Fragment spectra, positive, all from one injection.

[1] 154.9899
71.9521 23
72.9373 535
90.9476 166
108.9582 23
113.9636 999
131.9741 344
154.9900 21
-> Reads as inorganic or metal-containing ion. Estimated probability 0.80. Elutes at 5.5 min.

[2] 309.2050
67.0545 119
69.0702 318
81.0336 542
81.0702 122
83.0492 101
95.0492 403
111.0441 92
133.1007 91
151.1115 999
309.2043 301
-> Tentative composition C18H29O4+. Estimated probability 0.69. Elutes at 5.3 min.
Peaks:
- 67.0545: C5H7+
- 69.0702: C5H9+
- 81.0336: C5H5O+
- 81.0702: C6H9+
- 83.0492: C5H7O+
- 95.0492: C6H7O+
- 111.0441: C6H7O2+
- 133.1007: C10H13+
- 151.1115: C10H15O+
- 309.2043: C18H29O4+ (precursor)

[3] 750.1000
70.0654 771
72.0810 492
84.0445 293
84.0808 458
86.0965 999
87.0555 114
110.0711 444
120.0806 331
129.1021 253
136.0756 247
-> Small ions: 136.0756 C8H10NO+, 129.1021 C6H13N2O+, 120.0806 C8H10N+, 110.0711 C5H8N3+, 87.0555 C3H7N2O+, 86.0965 C5H12N+, 84.0808 C5H10N+, 84.0445 C4H6NO+, 72.0810 C4H10N+, 70.0654 C4H8N+. Often a marker: 136.0756 (tyrosine immonium), 120.0806 (phenylalanine immonium), 110.0711 (histidine immonium); isomers are possible. No formula scored well. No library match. Elutes at 4.7 min.

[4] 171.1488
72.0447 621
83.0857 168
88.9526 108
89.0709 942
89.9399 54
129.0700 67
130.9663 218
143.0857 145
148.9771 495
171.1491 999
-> [M+H]+ of C9H18N2O; best candidate, uncertain: 3-Cyclohexyl-1,1-dimethylurea, CN(C)C(=O)NC1CCCCC1. Estimated probability 0.59. Elutes at 4.7 min.
Peaks:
- 72.0447: C3H6NO+ (C6H13N lost)
- 83.0857: C6H11+ (C3H8N2O lost)
- 89.0709: C3H9N2O+ (C6H10 lost)
- 171.1491: C9H19N2O+ (precursor)
Chance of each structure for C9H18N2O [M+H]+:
- 3-Cyclohexyl-1,1-dimethylurea, CN(C)C(=O)NC1CCCCC1 (59%)
- not listed (41%)

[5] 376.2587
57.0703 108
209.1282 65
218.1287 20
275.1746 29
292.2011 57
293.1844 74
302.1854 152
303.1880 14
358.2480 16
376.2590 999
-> [M+H]+ of C21H33N3O3, probably CC(C)(C)C(=O)Nc1cc(NC(=O)C(C)(C)C)cc(NC(=O)C(C)(C)C)c1. Likely class: Benzene and substituted derivatives. Estimated probability 0.76. Elutes at 5.3 min.
Peaks:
- 57.0703: C4H9+ from *C(C)(C)C
- 209.1282: C11H17N2O2+
- 218.1287: C12H16N3O+
- 275.1746: C16H23N2O2+ from *c1cc(NC(=O)C(C)(C)C)cc(NC(=O)C(C)(C)C)c1
- 292.2011: C16H26N3O2+ from *Nc1cc(NC(=O)C(C)(C)C)cc(NC(=O)C(C)(C)C)c1
- 302.1854: C17H24N3O2+ (C4H10O lost)
- 358.2480: C21H32N3O2+ (H2O lost)
- 376.2590: C21H34N3O3+ (precursor)
Chance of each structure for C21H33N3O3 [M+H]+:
- CC(C)(C)C(=O)Nc1cc(NC(=O)C(C)(C)C)cc(NC(=O)C(C)(C)C)c1 (76%)
- not listed (24%)

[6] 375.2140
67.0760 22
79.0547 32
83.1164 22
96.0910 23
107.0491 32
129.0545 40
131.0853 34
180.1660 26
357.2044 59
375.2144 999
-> Ion C20H32NaO5+, likely [M+Na]+ of C20H32O5; structure open. Likely class: Fatty Acyls. Estimated probability 0.82. Elutes at 4.8 min.
Peaks:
- 79.0547: C6H7+
- 107.0491: C7H7O+
- 129.0545: C6H9O3+
- 131.0853: C10H11+
- 357.2044: C20H30NaO4+ (H2O lost)
- 375.2144: C20H32NaO5+ (precursor)
Chance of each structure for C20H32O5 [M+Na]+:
- Prostaglandin E2, CCCCCC(O)C=CC1C(O)CC(=O)C1CC=CCCCC(=O)O (46%)
- Prostaglandin H2, CCCCCC(O)C=CC1C2CC(OO2)C1CC=CCCCC(=O)O (9%)
- PGI2, CCCCCC(O)C=CC1C(O)CC2OC(=CCCCC(=O)O)CC21 (8%)
- PGD2 (LMFA03010004), CCCCCC(O)C=CC1C(=O)CC(O)C1CC=CCCCC(=O)O (7%)
- not listed (30%)

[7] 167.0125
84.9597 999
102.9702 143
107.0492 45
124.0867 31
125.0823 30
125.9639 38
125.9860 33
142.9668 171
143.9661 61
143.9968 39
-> Reads as inorganic or metal-containing ion. Estimated probability 0.80. Elutes at 5.5 min.

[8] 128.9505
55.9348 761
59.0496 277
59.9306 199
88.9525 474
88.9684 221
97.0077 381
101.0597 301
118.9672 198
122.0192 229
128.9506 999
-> Reads as inorganic or metal-containing ion. Estimated probability 0.80. Elutes at 5.3 min.

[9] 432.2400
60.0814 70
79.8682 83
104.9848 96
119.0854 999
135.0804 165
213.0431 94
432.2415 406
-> Small ions: 135.0804 C9H11O+, 119.0854 C9H11+. Formula candidates: C24H35ClN3O2+ 0.12. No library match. Elutes at 5.6 min.

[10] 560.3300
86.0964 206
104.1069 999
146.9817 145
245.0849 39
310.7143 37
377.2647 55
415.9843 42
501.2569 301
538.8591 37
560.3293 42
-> Probably LPC 18:1;O, C26H52NO8P, as [M+Na]+. Estimated probability 0.88. Elutes at 5.2 min.
Peaks:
- 86.0964: C5H12N+
- 104.1069: C5H14NO+
- 146.9817: C2H5NaO4P+
- 377.2647: C21H38NaO4+
- 501.2569: C23H43NaO8P+ (C3H9N lost)
- 560.3293: C26H52NNaO8P+ (precursor)

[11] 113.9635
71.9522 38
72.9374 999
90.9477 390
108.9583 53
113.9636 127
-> Reads as iron adduct ion (FeC2H4NO+). Estimated probability 0.97. Elutes at 4.9 min.

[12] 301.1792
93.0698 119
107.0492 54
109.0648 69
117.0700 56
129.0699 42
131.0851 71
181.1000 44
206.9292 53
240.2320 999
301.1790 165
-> Ion C19H25O3+, likely [M+H]+ of C19H24O3; structure open. Some main peaks are unassigned, so the spectrum may be mixed. Elutes at 5.1 min.

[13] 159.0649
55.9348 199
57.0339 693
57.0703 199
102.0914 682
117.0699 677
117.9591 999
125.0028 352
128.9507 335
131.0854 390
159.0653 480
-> Tentative composition C7H11O4+. This scan alone may not settle the call. Elutes at 5.1 min.

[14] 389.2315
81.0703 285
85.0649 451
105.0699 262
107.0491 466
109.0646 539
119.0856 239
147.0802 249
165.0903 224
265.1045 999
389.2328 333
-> Tentative composition C23H33O5+. Estimated probability 0.56. Elutes at 4.7 min.
Peaks:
- 81.0703: C6H9+
- 85.0649: C5H9O+
- 105.0699: C8H9+
- 107.0491: C7H7O+
- 109.0646: C7H9O+
- 119.0856: C9H11+
- 147.0802: C10H11O+
- 165.0903: C10H13O2+
- 389.2328: C23H33O5+ (precursor)

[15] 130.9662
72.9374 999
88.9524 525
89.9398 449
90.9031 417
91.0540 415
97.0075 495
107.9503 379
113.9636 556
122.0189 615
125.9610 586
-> Reads as iron adduct ion (FeC2H5NO2+). Estimated probability 0.97. Elutes at 5.1 min.

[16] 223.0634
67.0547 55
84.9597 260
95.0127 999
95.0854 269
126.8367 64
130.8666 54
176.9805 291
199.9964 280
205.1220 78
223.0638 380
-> Small ions: 95.0854 C7H11+, 67.0547 C5H7+. No formula scored well. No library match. Elutes at 4.7 min.

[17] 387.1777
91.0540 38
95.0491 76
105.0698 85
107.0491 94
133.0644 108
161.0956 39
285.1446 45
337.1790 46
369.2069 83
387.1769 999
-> Ion C20H28NaO6+, likely [M+Na]+ of C20H28O6; structure open. Estimated probability 0.87. Elutes at 4.7 min.
Peaks:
- 91.0540: C7H7+
- 95.0491: C6H7O+
- 105.0698: C8H9+
- 107.0491: C7H7O+
- 133.0644: C9H9O+
- 161.0956: C11H13O+
- 387.1769: C20H28NaO6+ (precursor)

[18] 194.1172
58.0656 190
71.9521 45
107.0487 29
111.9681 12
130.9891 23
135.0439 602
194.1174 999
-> [M]+ of C11H16NO2; best candidate, uncertain: (4-carboxyphenyl)methyl-trimethylazanium, C[N+](C)(C)Cc1ccc(C(=O)O)cc1. Estimated probability 0.58. Elutes at 5.1 min.
Peaks:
- 58.0656: C3H8N+
- 107.0487: C7H7O+ (C4H9NO lost)
- 135.0439: C8H7O2+ (C3H9N lost)
- 194.1174: C11H16NO2+ (precursor)
Chance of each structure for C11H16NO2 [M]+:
- (4-carboxyphenyl)methyl-trimethylazanium, C[N+](C)(C)Cc1ccc(C(=O)O)cc1 (58%)
- (3-carboxyphenyl)methyl-trimethylazanium, C[N+](C)(C)Cc1cccc(C(=O)O)c1 (6%)
- not listed (36%)

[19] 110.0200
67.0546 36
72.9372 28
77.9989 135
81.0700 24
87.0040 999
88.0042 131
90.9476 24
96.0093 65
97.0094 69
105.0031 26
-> Reads as magnesium adduct ion (MgC2H4N3O+). This scan alone may not settle the call. Estimated probability 0.89. Elutes at 5.5 min.

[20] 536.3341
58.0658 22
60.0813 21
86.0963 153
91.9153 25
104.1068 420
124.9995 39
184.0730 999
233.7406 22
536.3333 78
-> Tentatively the lipid LPC 18:2;O (C26H50NO8P, [M+H]+). Estimated probability 0.95. Elutes at 5.3 min.
Peaks:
- 86.0963: C5H12N+
- 104.1068: C5H14NO+
- 184.0730: C5H15NO4P+
- 536.3333: C26H51NO8P+ (precursor)

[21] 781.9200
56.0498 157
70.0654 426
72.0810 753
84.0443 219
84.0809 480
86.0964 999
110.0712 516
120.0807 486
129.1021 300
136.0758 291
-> Small ions: 136.0758 C8H10NO+, 129.1021 C6H13N2O+, 120.0807 C8H10N+, 110.0712 C5H8N3+, 86.0964 C5H12N+, 84.0809 C5H10N+, 84.0443 C4H6NO+, 72.0810 C4H10N+, 70.0654 C4H8N+, 56.0498 C3H6N+. Often a marker: 136.0758 (tyrosine immonium), 120.0807 (phenylalanine immonium), 110.0712 (histidine immonium); isomers are possible. No formula scored well. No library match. Elutes at 4.8 min.

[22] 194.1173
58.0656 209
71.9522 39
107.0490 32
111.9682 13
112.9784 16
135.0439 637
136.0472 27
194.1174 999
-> [M]+ of C11H16NO2; best candidate, uncertain: (4-carboxyphenyl)methyl-trimethylazanium, C[N+](C)(C)Cc1ccc(C(=O)O)cc1. Estimated probability 0.57. Elutes at 4.6 min.
Peaks:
- 58.0656: C3H8N+
- 107.0490: C7H7O+ (C4H9NO lost)
- 135.0439: C8H7O2+ (C3H9N lost)
- 194.1174: C11H16NO2+ (precursor)
Chance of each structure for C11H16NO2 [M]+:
- (4-carboxyphenyl)methyl-trimethylazanium, C[N+](C)(C)Cc1ccc(C(=O)O)cc1 (57%)
- (3-carboxyphenyl)methyl-trimethylazanium, C[N+](C)(C)Cc1cccc(C(=O)O)c1 (6%)
- not listed (37%)

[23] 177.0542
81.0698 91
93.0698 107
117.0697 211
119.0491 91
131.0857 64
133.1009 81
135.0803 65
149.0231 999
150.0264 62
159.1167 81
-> Tentative composition C10H9O3+. Estimated probability 0.77. Elutes at 5.0 min.
Peaks:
- 93.0698: C7H9+ (C3O3 lost)
- 119.0491: C8H7O+ (C2H2O2 lost)
- 149.0231: C8H5O3+ (C2H4 lost)

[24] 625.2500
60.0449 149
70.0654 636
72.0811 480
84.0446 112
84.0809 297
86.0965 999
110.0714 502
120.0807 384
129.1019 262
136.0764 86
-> Small ions: 129.1019 C6H13N2O+, 120.0807 C8H10N+, 110.0714 C5H8N3+, 86.0965 C5H12N+, 84.0809 C5H10N+, 84.0446 C4H6NO+, 72.0811 C4H10N+, 70.0654 C4H8N+, 60.0449 C2H6NO+. Often a marker: 120.0807 (phenylalanine immonium), 110.0714 (histidine immonium), 86.0965 (leucine or isoleucine immonium); isomers are possible. Formula candidates: C31H37N4O10+ 0.08. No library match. Elutes at 4.6 min.

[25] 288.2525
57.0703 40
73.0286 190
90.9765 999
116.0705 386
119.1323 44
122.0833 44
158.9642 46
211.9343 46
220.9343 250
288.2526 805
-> Ion formula C16H34NO3+; adduct and structure open. This scan alone may not settle the call. Elutes at 5.2 min.

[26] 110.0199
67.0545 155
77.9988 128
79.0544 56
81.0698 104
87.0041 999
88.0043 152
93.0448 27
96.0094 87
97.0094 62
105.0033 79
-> Reads as magnesium adduct ion (MgC2H4N3O+). This scan alone may not settle the call. Estimated probability 0.89. Elutes at 5.0 min.

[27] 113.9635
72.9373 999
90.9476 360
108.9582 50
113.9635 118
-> Reads as iron adduct ion (FeC2H4NO+). Estimated probability 0.97. Elutes at 5.6 min.

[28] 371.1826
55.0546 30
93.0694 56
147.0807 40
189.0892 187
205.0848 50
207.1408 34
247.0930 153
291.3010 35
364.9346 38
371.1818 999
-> Tentative composition C20H28NaO5+. Estimated probability 0.89. Elutes at 5.2 min.
Peaks:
- 55.0546: C4H7+
- 93.0694: C7H9+
- 147.0807: C10H11O+
- 189.0892: C10H14NaO2+
- 205.0848: C12H13O3+
- 247.0930: C12H16NaO4+
- 371.1818: C20H28NaO5+ (precursor)

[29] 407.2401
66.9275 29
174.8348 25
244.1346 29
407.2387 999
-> Ion formula C21H36NaO6+; adduct and structure open. Another ion of the same compound would help confirm this. Elutes at 5.4 min.

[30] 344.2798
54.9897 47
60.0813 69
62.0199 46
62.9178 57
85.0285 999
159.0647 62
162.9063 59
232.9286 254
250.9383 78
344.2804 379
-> Tentative composition C19H38NO4+. Likely class: Fatty Acyls. Estimated probability 0.66. Elutes at 5.4 min.
Peaks:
- 60.0813: C3H10N+
- 85.0285: C4H5O2+
- 159.0647: C7H11O4+
- 344.2804: C19H38NO4+ (precursor)

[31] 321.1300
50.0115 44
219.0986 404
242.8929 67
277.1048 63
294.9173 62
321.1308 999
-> Tentative composition C15H22NaO6+. Estimated probability 0.55. Elutes at 5.4 min.
Peaks:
- 219.0986: C11H16NaO3+
- 277.1048: C13H18NaO5+ (C2H4O lost)
- 321.1308: C15H22NaO6+ (precursor)

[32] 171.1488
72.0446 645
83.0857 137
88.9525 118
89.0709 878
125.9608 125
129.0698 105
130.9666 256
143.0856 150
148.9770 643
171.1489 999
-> [M+H]+ of C9H18N2O; best candidate, uncertain: 3-Cyclohexyl-1,1-dimethylurea, CN(C)C(=O)NC1CCCCC1. Estimated probability 0.59. Elutes at 5.3 min.
Peaks:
- 72.0446: C3H6NO+ (C6H13N lost)
- 83.0857: C6H11+ (C3H8N2O lost)
- 89.0709: C3H9N2O+ (C6H10 lost)
- 171.1489: C9H19N2O+ (precursor)
Chance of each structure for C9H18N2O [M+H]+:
- 3-Cyclohexyl-1,1-dimethylurea, CN(C)C(=O)NC1CCCCC1 (59%)
- not listed (41%)

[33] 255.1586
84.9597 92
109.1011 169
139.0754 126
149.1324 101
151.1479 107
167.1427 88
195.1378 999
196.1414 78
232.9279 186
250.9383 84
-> Ion C14H23O4+, likely [M+H]+ of C14H22O4; structure open. Estimated probability 0.90. Elutes at 4.8 min.
Peaks:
- 109.1011: C8H13+
- 139.0754: C8H11O2+
- 149.1324: C11H17+
- 151.1479: C11H19+
- 167.1427: C11H19O+ (C3H4O3 lost)
- 195.1378: C12H19O2+ (C2H4O2 lost)

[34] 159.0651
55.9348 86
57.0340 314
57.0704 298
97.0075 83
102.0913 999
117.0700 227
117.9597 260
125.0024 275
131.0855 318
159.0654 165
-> Tentative composition C7H11O4+. This scan alone may not settle the call. Elutes at 4.6 min.

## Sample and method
Organism: Mus musculus
Instrument: Q Exactive
Preparation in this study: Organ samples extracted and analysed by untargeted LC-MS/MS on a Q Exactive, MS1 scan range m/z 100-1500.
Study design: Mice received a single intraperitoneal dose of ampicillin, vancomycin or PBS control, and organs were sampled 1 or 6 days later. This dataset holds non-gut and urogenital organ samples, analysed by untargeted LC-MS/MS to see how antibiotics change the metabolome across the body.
Material: brain
Sex: female
Data set: ABX 3D Mouse Plates 22-28
Tags: 3DMouse
Repository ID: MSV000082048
